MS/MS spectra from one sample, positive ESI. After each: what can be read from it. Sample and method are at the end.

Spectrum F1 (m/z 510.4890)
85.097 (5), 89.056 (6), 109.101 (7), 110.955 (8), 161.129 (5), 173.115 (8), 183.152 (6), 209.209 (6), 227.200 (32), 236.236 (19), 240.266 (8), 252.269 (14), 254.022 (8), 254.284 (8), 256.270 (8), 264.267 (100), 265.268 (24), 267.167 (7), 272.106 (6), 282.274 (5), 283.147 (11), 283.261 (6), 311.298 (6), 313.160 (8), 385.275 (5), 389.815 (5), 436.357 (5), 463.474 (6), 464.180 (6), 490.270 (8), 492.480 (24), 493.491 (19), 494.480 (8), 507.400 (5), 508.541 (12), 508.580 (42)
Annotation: Likely the lipid Cer 32:1;O2 (C32H63NO3, [M+H]+). RT 558 s.
Annotated peaks: m/z 283.261 C18H35O2+; m/z 264.267 C18H34N+; m/z 254.284 C17H36N+; m/z 236.236 C16H30N+; m/z 227.200 C14H27O2+; m/z 109.101 C8H13+

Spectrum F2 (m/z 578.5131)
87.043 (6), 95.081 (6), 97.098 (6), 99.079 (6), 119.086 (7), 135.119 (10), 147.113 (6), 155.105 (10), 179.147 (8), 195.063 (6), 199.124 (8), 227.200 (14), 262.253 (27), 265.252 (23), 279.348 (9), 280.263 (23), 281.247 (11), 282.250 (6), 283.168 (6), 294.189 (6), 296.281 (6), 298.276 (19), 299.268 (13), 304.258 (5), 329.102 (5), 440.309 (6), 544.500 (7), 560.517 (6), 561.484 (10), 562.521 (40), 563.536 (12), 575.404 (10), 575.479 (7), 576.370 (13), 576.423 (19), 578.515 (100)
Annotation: Ion formula probably C36H68NO4+. A better scan would help confirm this. RT 556 s.

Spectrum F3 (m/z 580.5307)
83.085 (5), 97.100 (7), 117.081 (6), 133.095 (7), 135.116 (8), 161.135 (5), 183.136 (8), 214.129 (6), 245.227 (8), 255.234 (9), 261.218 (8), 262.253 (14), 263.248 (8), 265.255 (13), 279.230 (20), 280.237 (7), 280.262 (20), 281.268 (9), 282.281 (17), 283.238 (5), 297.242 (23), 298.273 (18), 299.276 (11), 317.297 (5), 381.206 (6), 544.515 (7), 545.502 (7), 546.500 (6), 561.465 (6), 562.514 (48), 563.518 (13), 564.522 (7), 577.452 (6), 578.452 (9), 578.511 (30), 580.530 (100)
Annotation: Composition C36H70NO4+; not identified further. RT 557 s.

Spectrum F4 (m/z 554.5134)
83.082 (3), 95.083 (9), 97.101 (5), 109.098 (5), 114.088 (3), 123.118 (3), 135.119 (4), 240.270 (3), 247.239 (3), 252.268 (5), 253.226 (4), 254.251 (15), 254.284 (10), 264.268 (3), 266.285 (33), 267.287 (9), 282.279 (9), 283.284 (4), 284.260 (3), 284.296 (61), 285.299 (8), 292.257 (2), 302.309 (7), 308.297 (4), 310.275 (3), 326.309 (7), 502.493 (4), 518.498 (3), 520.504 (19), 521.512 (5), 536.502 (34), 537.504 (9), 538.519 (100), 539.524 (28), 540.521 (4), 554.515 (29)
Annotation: Composition C34H68NO4+; not identified further. A better scan would help confirm this. RT 563 s.

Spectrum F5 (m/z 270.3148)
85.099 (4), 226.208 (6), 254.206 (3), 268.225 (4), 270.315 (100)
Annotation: Ion formula probably C18H40N+. RT 561 s.

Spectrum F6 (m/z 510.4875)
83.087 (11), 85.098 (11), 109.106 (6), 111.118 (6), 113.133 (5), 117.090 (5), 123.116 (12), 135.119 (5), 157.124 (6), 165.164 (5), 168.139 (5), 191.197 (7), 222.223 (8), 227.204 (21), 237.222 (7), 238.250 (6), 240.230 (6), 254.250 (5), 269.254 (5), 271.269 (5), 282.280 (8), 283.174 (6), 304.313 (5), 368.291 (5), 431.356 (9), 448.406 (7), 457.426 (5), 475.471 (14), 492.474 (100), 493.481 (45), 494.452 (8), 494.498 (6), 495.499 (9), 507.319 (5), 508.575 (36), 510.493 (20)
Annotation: Composition C32H64NO3+; not identified further. RT 561 s.

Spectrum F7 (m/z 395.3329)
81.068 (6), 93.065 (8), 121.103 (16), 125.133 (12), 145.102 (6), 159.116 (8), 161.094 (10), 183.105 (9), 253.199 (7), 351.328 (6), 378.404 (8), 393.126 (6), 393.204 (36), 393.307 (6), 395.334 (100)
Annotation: Fragments with one fitting formula: 159.116 C12H15+, 125.133 C9H17+. RT 556 s.

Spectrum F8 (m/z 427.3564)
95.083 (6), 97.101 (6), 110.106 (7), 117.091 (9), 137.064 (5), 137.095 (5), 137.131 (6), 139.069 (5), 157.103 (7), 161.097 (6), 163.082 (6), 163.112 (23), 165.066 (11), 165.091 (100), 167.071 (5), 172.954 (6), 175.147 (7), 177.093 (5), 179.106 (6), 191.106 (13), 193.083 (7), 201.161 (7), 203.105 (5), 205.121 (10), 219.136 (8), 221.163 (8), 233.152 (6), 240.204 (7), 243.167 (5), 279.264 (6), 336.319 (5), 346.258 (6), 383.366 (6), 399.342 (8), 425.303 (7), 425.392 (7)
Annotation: C29H47O2+; most likely C29H46O2 as [M+H]+. No structure assigned. Likely class: Prenol lipids. RT 558 s.
Annotated peaks: m/z 383.366 C28H47+ loss of CO2; m/z 233.152 C15H21O2+ loss of C14H26; m/z 219.136 C14H19O2+; m/z 205.121 C13H17O2+; m/z 191.106 C12H15O2+; m/z 179.106 C11H15O2+; m/z 175.147 C13H19+; m/z 165.091 C10H13O2+; m/z 163.112 C11H15O+; m/z 137.095 C9H13O+; m/z 117.091 C6H13O2+; m/z 97.101 C7H13+

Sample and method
Species: Homo sapiens
Acquired on: maXis impact HD
Preparation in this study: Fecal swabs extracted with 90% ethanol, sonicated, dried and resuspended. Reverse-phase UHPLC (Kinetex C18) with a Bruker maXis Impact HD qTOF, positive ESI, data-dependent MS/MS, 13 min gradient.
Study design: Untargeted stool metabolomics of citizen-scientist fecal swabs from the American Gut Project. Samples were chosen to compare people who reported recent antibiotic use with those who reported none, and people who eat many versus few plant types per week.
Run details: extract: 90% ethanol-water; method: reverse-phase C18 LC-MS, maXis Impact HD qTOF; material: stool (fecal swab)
Data set: American Gut Phase 1 - Metabolomics
Tags: human, stool, fecal, metabolome
Accession: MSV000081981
